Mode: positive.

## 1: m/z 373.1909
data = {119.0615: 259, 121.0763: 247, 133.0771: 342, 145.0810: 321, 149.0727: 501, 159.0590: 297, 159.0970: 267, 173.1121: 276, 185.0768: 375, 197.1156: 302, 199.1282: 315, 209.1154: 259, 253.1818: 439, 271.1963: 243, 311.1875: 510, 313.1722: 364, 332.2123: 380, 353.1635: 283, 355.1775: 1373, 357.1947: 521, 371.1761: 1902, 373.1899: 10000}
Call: By mass alone: 121.0763 C7H9N2+. RT = 4.0 min

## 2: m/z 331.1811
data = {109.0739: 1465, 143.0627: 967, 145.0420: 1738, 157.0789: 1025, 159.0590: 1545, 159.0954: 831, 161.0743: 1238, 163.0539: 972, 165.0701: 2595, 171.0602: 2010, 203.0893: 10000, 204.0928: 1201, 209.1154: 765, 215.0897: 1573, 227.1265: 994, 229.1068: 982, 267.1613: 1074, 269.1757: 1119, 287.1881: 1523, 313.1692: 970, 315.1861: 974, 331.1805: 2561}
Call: By mass alone: 165.0701 C13H9+. Candidate ion formulas, none certain: C14H27N4O3S+ (score 0.31, explains 58%). RT = 4.0 min

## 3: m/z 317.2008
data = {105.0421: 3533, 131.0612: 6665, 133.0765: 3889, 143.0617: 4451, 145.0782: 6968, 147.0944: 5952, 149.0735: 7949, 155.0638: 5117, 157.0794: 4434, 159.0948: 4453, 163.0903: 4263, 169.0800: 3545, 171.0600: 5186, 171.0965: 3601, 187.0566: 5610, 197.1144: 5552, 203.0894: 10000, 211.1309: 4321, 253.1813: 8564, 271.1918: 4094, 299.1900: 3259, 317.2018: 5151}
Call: Mass differences fit H2O to 299.1900. RT = 4.0 min

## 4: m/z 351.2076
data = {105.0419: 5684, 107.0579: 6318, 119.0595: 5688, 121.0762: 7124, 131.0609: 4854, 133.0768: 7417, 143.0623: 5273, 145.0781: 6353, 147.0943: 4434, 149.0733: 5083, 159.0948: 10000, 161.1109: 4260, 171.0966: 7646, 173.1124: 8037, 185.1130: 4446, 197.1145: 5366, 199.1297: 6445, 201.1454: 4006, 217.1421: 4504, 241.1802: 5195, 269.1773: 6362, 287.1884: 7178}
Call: Best ion formula, uncertain: C22H27N2O2+. This scan alone may not settle the call. Some main peaks are unassigned, so the spectrum may be mixed. RT = 4.0 min

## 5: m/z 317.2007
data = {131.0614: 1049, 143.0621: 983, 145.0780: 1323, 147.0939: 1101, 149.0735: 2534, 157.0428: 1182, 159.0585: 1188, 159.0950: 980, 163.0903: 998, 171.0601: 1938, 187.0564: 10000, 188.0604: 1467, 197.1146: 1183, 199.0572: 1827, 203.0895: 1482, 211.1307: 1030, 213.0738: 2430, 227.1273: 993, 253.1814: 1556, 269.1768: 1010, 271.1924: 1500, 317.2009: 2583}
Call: Unassigned. RT = 4.1 min

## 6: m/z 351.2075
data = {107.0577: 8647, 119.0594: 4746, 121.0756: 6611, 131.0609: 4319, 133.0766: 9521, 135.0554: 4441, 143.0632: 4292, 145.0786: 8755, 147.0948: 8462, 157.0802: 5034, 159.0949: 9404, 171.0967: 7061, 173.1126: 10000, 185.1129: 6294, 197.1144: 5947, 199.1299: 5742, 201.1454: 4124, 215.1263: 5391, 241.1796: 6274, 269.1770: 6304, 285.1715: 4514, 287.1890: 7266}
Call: Best ion formula, uncertain: C22H27N2O2+. This scan alone may not settle the call. Some main peaks are unassigned, so the spectrum may be mixed. RT = 4.1 min

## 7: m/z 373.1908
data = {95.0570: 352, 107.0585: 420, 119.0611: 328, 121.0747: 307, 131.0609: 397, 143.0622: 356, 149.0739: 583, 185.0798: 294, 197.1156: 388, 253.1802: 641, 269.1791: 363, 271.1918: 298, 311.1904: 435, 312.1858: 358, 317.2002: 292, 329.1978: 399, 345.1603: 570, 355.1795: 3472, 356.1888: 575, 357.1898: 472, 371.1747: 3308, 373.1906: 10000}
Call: Mass differences fit H2O to 355.1795. Candidate ion formulas, none certain: C16H29N4O4S+ (score 0.11, explains 58%). RT = 4.1 min

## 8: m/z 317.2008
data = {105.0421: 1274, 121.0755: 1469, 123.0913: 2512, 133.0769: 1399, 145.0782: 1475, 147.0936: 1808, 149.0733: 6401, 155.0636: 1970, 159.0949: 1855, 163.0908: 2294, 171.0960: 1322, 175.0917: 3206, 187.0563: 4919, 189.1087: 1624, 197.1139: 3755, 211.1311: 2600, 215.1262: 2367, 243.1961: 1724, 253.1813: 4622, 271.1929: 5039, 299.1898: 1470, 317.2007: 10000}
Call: Mass differences fit H2O to 299.1898. By mass alone: 123.0913 C7H11N2+. RT = 4.1 min

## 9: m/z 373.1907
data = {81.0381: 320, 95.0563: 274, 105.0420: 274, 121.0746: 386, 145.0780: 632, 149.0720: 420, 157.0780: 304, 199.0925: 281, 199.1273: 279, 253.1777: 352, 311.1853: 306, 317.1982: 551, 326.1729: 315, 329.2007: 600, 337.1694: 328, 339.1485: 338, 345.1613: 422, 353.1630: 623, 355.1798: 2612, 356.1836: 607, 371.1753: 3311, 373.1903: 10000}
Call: Mass differences fit H2O to 355.1798, CO2 to 329.2007. RT = 4.1 min

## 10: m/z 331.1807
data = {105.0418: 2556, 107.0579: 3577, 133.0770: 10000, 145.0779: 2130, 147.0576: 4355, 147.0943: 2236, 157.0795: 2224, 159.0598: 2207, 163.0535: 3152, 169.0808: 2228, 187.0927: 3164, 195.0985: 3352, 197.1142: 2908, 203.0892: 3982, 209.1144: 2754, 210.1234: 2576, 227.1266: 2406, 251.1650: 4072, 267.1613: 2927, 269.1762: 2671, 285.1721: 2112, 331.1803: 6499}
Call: Not annotated. RT = 4.1 min

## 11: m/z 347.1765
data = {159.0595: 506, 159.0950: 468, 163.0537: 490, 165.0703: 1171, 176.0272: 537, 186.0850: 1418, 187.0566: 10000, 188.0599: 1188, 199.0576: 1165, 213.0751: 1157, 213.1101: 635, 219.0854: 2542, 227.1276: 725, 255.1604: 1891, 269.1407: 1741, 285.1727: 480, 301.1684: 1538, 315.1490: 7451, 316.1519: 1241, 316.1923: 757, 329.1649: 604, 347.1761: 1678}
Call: Mass differences fit CH4O to 315.1490. By mass alone: 165.0703 C13H9+. RT = 4.1 min

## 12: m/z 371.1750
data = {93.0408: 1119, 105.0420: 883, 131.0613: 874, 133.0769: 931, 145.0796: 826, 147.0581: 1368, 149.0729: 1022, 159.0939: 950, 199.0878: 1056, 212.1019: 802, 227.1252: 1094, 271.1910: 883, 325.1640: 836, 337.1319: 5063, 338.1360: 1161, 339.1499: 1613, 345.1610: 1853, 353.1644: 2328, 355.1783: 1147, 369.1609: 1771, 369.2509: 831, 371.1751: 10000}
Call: Mass differences fit H2O to 353.1644. RT = 4.1 min

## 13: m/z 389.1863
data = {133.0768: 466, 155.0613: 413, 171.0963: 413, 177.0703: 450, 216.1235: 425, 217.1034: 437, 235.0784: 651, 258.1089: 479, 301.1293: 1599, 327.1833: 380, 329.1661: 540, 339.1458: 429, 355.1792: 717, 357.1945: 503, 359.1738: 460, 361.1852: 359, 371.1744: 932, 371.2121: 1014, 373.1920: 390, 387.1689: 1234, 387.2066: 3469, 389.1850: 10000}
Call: Mass differences fit H2O to 371.1744. RT = 4.1 min

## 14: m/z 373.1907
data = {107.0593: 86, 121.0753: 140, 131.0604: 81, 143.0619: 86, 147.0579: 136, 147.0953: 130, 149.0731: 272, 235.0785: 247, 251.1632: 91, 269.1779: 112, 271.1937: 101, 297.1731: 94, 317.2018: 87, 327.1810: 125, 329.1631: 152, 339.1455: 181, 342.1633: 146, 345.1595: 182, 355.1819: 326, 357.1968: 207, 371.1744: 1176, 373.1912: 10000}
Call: Mass differences fit C2H4 to 345.1595. By mass alone: 131.0604 C8H7N2+. Candidate ion formulas, none certain: C24H25N2O2+ (score 0.37, explains 39%). RT = 4.2 min

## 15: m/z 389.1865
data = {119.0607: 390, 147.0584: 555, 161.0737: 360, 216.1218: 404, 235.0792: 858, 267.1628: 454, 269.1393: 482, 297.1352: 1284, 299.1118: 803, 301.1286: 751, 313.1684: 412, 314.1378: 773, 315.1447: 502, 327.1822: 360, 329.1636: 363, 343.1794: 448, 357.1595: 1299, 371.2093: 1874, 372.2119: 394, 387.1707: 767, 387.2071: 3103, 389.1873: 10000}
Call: Mass differences fit CH4O to 357.1595, CH2O2 to 343.1794, C2H4O2 to 329.1636. By mass alone: 119.0607 C7H7N2+. RT = 4.2 min

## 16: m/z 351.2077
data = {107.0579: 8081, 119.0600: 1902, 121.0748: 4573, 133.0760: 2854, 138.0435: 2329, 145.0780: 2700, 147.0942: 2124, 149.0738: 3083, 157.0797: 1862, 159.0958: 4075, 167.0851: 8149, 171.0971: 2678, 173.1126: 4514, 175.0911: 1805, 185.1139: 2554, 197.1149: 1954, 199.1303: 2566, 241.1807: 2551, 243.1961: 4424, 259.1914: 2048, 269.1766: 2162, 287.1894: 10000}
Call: C22H27N2O2+; most likely C22H26N2O2 as [M+H]+. No structure assigned. Some main peaks are unassigned, so the spectrum may be mixed. RT = 4.2 min

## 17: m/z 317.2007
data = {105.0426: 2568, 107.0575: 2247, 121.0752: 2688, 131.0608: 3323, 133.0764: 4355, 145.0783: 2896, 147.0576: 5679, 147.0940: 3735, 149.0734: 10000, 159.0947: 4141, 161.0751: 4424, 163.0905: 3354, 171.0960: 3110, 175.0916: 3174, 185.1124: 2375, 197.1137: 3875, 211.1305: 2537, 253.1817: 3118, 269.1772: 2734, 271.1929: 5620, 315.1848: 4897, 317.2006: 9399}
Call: By mass alone: 131.0608 C8H7N2+. RT = 4.2 min

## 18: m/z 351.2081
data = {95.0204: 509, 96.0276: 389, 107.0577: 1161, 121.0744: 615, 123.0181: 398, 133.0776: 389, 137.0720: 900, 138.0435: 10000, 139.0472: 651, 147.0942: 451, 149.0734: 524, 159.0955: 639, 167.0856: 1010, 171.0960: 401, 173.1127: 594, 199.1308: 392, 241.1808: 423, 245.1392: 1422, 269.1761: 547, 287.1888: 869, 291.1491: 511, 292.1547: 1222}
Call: Best ion formula, uncertain: C22H27N2O2+. This scan alone may not settle the call. RT = 4.2 min

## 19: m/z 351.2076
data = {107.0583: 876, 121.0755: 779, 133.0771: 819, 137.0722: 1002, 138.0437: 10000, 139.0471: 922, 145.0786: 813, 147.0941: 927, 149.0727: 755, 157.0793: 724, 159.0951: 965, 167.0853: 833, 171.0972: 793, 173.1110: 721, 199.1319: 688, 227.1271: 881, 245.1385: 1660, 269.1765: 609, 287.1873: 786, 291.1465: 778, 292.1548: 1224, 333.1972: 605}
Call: Best ion formula, uncertain: C22H27N2O2+. This scan alone may not settle the call. RT = 4.3 min

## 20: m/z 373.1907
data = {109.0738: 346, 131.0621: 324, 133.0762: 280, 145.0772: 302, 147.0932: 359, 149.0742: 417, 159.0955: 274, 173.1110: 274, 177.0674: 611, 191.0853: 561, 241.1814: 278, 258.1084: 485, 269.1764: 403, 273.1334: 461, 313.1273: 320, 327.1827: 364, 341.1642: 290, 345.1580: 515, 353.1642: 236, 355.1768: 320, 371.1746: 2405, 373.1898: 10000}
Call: Mass differences fit C2H4 to 345.1580, CH4O to 341.1642. RT = 4.3 min

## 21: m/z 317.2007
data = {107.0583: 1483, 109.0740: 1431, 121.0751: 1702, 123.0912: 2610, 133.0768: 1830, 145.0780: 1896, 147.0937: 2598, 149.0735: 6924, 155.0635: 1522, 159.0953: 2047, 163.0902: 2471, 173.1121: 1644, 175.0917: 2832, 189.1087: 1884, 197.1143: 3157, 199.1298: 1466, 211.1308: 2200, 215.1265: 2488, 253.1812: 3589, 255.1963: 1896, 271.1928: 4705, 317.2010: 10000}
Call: By mass alone: 123.0912 C7H11N2+. RT = 4.3 min

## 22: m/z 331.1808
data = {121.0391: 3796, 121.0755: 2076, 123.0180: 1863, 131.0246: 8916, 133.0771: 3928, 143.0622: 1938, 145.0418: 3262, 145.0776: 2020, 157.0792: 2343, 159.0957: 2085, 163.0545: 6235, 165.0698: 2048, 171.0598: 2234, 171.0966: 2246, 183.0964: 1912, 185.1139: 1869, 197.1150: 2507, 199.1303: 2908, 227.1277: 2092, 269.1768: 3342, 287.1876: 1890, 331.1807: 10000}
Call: By mass alone: 163.0545 C13H7+. RT = 4.3 min

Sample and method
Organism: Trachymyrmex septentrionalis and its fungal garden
Instrument: impact HD
Material: fungus garden
Extract: dichloromethane:methanol 2:1
Latitude and longitude as deposited: 34.61 N, 78.62 W
Project: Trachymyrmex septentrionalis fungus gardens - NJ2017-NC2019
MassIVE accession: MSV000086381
